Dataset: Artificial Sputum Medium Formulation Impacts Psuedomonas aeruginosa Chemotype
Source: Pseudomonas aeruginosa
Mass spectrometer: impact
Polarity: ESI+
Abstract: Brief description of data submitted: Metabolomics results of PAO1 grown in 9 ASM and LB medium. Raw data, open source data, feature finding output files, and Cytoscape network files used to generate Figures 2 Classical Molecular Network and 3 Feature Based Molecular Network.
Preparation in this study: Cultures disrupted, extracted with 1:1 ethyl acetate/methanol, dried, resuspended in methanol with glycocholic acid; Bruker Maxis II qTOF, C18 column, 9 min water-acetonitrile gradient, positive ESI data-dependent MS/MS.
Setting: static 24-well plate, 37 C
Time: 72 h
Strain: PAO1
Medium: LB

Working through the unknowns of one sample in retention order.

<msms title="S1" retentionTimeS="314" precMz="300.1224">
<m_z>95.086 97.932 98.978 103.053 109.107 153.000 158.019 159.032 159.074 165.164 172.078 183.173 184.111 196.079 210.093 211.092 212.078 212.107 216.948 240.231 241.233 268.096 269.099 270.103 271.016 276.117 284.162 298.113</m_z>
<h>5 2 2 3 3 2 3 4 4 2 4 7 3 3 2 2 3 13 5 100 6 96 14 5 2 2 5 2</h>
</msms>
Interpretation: The ion is C17H18NO4+. A better scan would help confirm this. Some main peaks are unassigned, so the spectrum may be mixed.

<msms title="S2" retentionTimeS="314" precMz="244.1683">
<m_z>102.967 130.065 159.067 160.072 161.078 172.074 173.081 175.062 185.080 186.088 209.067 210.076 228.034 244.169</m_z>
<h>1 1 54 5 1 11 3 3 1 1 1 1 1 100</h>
<label>"" "" "C10H9NO+•" "" "" "C11H10NO+ loss of C5H12" "" "" "" "" "" "" "" "C16H22NO+ precursor"</label>
</msms>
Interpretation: C16H22NO+; most likely C16H21NO as [M+H]+. No structure assigned. A better scan would help confirm this. Confidence 0.80.
Possible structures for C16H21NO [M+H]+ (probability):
  HHQ, CCCCCCCc1cc(=O)c2ccccc2[nH]1, p=18%
  2-(5-methylhexyl)-1H-quinolin-4-one, CC(C)CCCCc1cc(=O)c2ccccc2[nH]1, p=16%
  other, p=66%

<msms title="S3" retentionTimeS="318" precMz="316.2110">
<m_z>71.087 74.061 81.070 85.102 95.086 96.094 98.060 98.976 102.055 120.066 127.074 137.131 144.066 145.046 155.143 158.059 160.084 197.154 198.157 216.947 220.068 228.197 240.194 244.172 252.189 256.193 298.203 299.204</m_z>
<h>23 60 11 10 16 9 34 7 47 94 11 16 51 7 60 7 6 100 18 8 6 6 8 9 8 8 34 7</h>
<label>"" "" "C6H9+" "" "C7H11+" "" "C5H8NO+" "" "C4H8NO2+" "" "C7H11O2+ loss of C9H19NO3" "C10H17+ loss of C6H13NO5" "" "" "C10H19O+ loss of C6H11NO4" "C10H8NO+ loss of C6H22O4" "" "C12H21O2+ loss of C4H9NO3" "" "" "" "" "C14H26NO2+ loss of C2H4O3" "" "" "" "" ""</label>
</msms>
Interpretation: [M+H]+ of C16H29NO5; a weak lead is 4-hydroxy-2-(3-oxododecanoylamino)butanoic acid, CCCCCCCCCC(=O)CC(=O)NC(CCO)C(=O)O or something close to it. A better scan would help confirm this. Confidence 0.69.
Possible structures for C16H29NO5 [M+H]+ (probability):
  4-hydroxy-2-(3-oxododecanoylamino)butanoic acid, CCCCCCCCCC(=O)CC(=O)NC(CCO)C(=O)O, p=19%
  other, p=81%

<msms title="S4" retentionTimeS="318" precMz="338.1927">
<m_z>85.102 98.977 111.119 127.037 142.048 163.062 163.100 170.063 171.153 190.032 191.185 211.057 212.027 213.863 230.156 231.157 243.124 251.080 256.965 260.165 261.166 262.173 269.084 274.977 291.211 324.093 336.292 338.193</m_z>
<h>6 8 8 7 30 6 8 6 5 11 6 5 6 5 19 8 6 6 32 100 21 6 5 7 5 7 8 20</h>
<label>"" "" "" "C4H8NaO3+" "C4H9NNaO3+ loss of C12H20O2" "" "" "" "" "" "" "C8H12NaO5+ loss of C8H17N" "" "" "" "" "" "" "" "C16H22NO2+ loss of H7NaO3" "" "" "" "" "" "" "" "C16H29NNaO5+ precursor"</label>
</msms>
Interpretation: [M+Na]+ of C16H29NO5; a weak lead is 4-hydroxy-2-(3-oxododecanoylamino)butanoic acid, CCCCCCCCCC(=O)CC(=O)NC(CCO)C(=O)O or something close to it. This ion alone may not settle the call. Confidence 0.67.

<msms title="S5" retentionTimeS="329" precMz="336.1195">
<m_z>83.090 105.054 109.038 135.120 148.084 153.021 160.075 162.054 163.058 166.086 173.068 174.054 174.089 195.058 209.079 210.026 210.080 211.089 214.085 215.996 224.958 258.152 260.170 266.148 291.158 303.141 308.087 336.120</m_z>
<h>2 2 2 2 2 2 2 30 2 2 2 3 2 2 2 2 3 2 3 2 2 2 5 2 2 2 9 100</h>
<label>"" "C4H9O3+" "" "" "" "" "C10H10NO+ loss of C8H9NaO3" "C9H8NO2+ loss of C9H11NaO2" "" "C9H12NO2+ loss of C9H7NaO2" "" "C10H8NO2+ loss of C8H11NaO2" "C9H13NNaO+ loss of C9H6O3" "" "C9H14NaO4+ loss of C9H5N" "" "" "" "C13H12NO2+ loss of C5H7NaO2" "" "" "" "" "" "" "" "C16H15NNaO4+ loss of C2H4" "C18H19NNaO4+ precursor"</label>
</msms>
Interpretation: C18H19NNaO4+; most likely C18H19NO4 as [M+Na]+. No structure assigned. A better scan would help confirm this. Confidence 0.75.
Possible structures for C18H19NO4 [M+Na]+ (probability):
  2-[4-(Diethylamino)-2-hydroxybenzoyl]benzoic acid, CCN(CC)c1ccc(C(=O)c2ccccc2C(=O)O)c(O)c1, p=17%
  ethyl 4-[[2-(4-methylphenoxy)acetyl]amino]benzoate, CCOC(=O)c1ccc(NC(=O)COc2ccc(C)cc2)cc1, p=5%
  other, p=78%

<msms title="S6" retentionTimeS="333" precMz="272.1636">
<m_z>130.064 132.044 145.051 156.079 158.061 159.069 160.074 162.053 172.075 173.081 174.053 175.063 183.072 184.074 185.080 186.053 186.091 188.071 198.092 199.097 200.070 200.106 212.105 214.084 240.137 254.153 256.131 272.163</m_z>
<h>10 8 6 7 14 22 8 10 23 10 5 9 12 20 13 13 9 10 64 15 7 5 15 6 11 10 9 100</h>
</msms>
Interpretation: Neutral losses: H2O to 254.153, CH4O to 240.137. Small ions: 130.064 C9H8N+. No formula scored well. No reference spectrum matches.

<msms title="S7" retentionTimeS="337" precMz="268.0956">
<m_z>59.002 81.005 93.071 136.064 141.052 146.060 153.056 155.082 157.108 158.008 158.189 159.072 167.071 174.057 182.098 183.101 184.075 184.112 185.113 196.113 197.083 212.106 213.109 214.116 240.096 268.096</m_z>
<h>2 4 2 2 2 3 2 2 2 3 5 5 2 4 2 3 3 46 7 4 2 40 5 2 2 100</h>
<label>"" "" "" "" "" "C9H8NO+ loss of C7H6O2" "" "" "" "" "" "" "" "" "" "" "C12H10NO+ loss of C4H4O2" "C13H14N+ loss of C3O3" "" "" "" "C14H14NO+ loss of C2O2" "" "" "" "C16H14NO3+ precursor"</label>
</msms>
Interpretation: The ion is C16H14NO3+. A better scan would help confirm this. Confidence 0.92.
Possible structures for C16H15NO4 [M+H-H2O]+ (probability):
  Coumarin 343, O=C(O)c1cc2cc3c4c(c2oc1=O)CCCN4CCC3, p=29%
  other, p=71%

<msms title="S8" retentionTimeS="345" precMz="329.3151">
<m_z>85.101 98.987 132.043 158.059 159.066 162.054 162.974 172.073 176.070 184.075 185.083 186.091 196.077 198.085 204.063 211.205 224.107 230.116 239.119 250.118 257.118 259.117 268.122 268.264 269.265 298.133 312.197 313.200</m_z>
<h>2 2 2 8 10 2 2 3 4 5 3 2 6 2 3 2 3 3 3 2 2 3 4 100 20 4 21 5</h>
<label>"" "" "" "" "" "" "" "" "" "" "" "" "" "" "" "" "" "" "" "" "" "" "" "C17H34NO+ loss of C2H7NO" "" "" "" ""</label>
</msms>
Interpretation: [M+H]+ of C19H40N2O2; a weak lead is N,N-dimethyl-3-(tetradecanoylamino)propan-1-amine oxide, CCCCCCCCCCCCCC(=O)NCCC[N+](C)(C)[O-] or something close to it. Confidence 0.55.
Possible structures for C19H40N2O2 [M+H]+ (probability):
  N,N-dimethyl-3-(tetradecanoylamino)propan-1-amine oxide, CCCCCCCCCCCCCC(=O)NCCC[N+](C)(C)[O-], p=55%
  other, p=45%
